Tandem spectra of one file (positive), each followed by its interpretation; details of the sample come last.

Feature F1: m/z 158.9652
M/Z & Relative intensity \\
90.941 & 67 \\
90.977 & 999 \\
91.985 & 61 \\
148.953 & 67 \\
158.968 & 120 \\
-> Probably not a sample metabolite as such: salt cluster ion, C2H2O4Na3+. A better scan would help confirm this. tR 596 s.

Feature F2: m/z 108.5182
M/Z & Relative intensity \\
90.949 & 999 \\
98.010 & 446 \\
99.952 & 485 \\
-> Reads as inorganic or metal-containing ion. A better scan would help confirm this. tR 598 s.

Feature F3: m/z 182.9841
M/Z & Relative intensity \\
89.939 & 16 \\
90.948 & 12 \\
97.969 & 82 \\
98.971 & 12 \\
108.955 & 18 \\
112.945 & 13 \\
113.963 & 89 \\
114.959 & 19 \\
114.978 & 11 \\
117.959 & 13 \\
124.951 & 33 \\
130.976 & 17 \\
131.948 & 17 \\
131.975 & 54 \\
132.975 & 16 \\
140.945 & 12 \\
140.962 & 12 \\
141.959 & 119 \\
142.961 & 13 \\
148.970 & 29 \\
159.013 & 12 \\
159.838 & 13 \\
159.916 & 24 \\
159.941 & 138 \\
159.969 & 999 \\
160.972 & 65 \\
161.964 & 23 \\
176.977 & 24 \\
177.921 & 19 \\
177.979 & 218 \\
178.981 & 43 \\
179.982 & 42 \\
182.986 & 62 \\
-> Reads as inorganic or metal-containing ion. tR 600 s.

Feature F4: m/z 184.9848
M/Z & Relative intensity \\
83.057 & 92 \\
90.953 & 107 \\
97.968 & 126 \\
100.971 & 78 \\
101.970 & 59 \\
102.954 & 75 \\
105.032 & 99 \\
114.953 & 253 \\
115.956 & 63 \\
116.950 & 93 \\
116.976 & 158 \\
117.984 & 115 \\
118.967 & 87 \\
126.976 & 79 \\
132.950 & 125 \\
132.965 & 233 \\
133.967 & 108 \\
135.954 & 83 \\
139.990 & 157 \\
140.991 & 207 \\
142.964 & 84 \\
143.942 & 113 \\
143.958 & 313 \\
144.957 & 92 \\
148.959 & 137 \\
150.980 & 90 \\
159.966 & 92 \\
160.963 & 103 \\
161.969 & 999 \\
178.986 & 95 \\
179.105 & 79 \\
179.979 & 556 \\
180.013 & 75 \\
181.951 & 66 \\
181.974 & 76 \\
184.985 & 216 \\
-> Reads as inorganic or metal-containing ion. A better scan would help confirm this. tR 597 s.

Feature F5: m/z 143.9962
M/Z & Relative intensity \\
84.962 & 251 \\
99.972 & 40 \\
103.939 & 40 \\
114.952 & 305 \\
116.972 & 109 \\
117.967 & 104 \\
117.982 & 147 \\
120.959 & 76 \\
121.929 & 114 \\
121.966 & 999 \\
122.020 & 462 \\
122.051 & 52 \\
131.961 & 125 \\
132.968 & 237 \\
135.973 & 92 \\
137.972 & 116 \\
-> Reads as inorganic or metal-containing ion. tR 600 s.

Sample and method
MS platform: maXis
Run type: blank
Method: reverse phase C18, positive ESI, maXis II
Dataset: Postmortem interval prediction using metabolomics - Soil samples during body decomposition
